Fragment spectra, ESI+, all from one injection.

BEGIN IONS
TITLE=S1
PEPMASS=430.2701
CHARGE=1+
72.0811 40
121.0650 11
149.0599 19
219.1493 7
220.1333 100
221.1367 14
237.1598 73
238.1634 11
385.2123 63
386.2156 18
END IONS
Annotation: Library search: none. Candidate ion formulas, none certain: C24H36N3O4+ 0.80. The first would be C24H35N3O4 as [M+H]+. Under C24H36N3O4+: peaks explained: 385.2123 C22H29N2O4+, 237.1598 C13H21N2O2+, 220.1333 C13H18NO2+, 219.1493 C13H19N2O+, 149.0599 C9H9O2+, 121.0650 C8H9O+, 72.0811 C4H10N+. Losses from the precursor: C2H7N to 385.2123. Retention time: 193 s.

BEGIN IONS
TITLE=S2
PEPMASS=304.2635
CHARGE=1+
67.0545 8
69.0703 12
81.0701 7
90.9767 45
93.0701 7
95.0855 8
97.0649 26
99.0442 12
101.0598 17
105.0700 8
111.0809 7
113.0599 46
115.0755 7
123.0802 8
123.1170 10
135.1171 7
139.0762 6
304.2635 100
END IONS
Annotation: Best ion formula, uncertain: C20H34NO+. Retention time: 200 s.

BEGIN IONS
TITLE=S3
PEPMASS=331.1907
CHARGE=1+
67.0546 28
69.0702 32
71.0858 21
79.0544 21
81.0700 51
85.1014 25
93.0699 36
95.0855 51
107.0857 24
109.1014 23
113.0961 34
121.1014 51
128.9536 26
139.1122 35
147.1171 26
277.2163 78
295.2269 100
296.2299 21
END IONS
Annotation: Ion formula C20H27O4+; adduct and structure open. Retention time: 243 s.
Annotated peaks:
  147.1171 = C11H15+
  139.1122 = C9H15O+
  121.1014 = C9H13+
  113.0961 = C7H13O+
  109.1014 = C8H13+
  107.0857 = C8H11+
  95.0855 = C7H11+
  93.0699 = C7H9+
  85.1014 = C6H13+
  81.0700 = C6H9+
  79.0544 = C6H7+
  71.0858 = C5H11+
  69.0702 = C5H9+
  67.0546 = C5H7+

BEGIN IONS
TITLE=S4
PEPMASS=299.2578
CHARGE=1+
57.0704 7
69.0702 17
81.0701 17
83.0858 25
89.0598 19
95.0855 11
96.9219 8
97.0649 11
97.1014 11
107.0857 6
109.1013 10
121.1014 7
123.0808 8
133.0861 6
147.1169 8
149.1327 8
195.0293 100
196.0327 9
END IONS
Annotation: Best ion formula, uncertain: C18H35O3+. Retention time: 267 s.
Structure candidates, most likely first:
  FA 18:1+1O, CCCCCCCCC1OC1CCCCCCCC(=O)O as [M+H]+ 26%
  12-Oxooctadecanoic acid, CCCCCCC(=O)CCCCCCCCCCC(=O)O as [M+H]+ 9%
  9,10-Dihydroxystearic acid, CCCCCCCCC(O)C(O)CCCCCCCC(=O)O as [M+H-H2O]+ 4%
  none of these 61%
Annotated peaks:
  149.1327 = C11H17+
  147.1169 = C11H15+
  123.0808 = C8H11O+
  121.1014 = C9H13+
  109.1013 = C8H13+
  107.0857 = C8H11+
  97.1014 = C7H13+
  97.0649 = C6H9O+
  95.0855 = C7H11+
  83.0858 = C6H11+
  81.0701 = C6H9+
  69.0702 = C5H9+
  57.0704 = C4H9+

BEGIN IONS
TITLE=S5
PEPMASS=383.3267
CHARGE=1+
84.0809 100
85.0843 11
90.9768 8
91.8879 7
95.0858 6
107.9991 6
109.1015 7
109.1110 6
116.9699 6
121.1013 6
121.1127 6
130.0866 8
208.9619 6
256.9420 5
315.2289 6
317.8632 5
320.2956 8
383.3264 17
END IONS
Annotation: Ion C22H43N2O3+, likely [M+H]+ of C22H42N2O3; structure open. Likely class: Carboxylic acids and derivatives. Retention time: 286 s.
Annotated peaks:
  383.3264 = C22H43N2O3+ (precursor)
  320.2956 = C21H38NO+ loss of CH5NO2
  130.0866 = C6H12NO2+
  121.1013 = C9H13+
  109.1015 = C8H13+
  95.0858 = C7H11+
  84.0809 = C5H10N+

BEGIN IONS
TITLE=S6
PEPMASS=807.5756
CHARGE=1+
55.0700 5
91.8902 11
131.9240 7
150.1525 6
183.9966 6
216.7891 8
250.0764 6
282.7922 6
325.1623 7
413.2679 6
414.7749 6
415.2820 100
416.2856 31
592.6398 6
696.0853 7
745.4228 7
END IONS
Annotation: Best ion formula, uncertain: C48H80NaO8+. Retention time: 297 s.
Annotated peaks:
  415.2820 = C24H40NaO4+
  325.1623 = C15H26NaO6+

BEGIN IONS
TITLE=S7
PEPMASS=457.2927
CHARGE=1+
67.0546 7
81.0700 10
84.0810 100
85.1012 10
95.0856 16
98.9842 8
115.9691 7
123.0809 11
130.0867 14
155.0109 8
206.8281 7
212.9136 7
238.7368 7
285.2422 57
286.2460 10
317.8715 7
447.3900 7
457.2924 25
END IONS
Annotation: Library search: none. No formula scored well. By mass alone: 130.0867 C6H12NO2+, 123.0809 C8H11O+, 95.0856 C7H11+, 85.1012 C6H13+, 84.0810 C5H10N+, 81.0700 C6H9+, 67.0546 C5H7+. Commonly read as 84.0810 (lysine or pipecolate immonium), though other structures fit. Retention time: 298 s.

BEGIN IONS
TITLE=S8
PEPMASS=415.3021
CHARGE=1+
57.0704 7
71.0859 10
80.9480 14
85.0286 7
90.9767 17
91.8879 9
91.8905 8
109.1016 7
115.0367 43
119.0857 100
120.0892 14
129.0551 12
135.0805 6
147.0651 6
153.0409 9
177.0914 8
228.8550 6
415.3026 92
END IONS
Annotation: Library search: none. No formula scored well. By mass alone: 135.0805 C9H11O+, 129.0551 C6H9O3+, 119.0857 C9H11+, 109.1016 C8H13+, 85.0286 C4H5O2+, 71.0859 C5H11+, 57.0704 C4H9+. Retention time: 325 s.

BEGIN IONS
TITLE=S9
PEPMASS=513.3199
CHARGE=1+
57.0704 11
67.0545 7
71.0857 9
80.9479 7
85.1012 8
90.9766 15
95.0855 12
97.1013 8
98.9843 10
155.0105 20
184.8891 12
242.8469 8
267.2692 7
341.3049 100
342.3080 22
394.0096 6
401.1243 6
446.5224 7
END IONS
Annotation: Tentatively the lipid LPG 18:0 (C24H49O9P, [M+H]+). Retention time: 397 s.
Annotated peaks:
  341.3049 = C21H41O3+
  267.2692 = C18H35O+
  155.0105 = C3H8O5P+
  98.9843 = H4O4P+
  97.1013 = C7H13+
  95.0855 = C7H11+
  85.1012 = C6H13+
  71.0857 = C5H11+
  67.0545 = C5H7+
  57.0704 = C4H9+

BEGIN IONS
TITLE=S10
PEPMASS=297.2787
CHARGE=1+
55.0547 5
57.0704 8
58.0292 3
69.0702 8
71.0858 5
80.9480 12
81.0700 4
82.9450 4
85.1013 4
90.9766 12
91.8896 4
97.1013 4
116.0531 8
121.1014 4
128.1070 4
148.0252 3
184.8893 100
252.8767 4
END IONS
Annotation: Best ion formula, uncertain: C19H37O2+. The call may need more than this one scan. Much of the strong signal is not assigned to this ion. Retention time: 406 s.

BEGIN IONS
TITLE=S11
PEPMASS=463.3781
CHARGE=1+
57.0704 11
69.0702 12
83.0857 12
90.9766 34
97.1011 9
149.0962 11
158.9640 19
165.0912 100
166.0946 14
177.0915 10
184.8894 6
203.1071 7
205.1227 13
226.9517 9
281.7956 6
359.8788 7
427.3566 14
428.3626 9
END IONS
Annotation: [M+H]+ of C29H50O4; a weak lead is Cc1c(C)c2c(c(C)c1O)CCC(C)(CCCC(C)CCCC(C)(O)CCCC(C)(C)O)O2 or something close to it. Likely class: Prenol lipids. Retention time: 409 s.
Structure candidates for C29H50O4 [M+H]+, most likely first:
  Cc1c(C)c2c(c(C)c1O)CCC(C)(CCCC(C)CCCC(C)(O)CCCC(C)(C)O)O2 39%
  Cc1c(C)c2c(c(C)c1O)CCC(C)(CCCC(C)CC(O)CC(C)CCCC(C)(C)O)O2 6%
  none of these 55%
Annotated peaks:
  427.3566 = C29H47O2+ loss of 2 H2O
  205.1227 = C13H17O2+
  203.1071 = C13H15O2+
  177.0915 = C11H13O2+
  165.0912 = C10H13O2+
  149.0962 = C10H13O+
  97.1011 = C7H13+
  83.0857 = C6H11+
  69.0702 = C5H9+
  57.0704 = C4H9+

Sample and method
Species: Mus musculus
MS platform: Q Exactive
Material: feces
Study: Mono-Colonized GF Reporter Mice
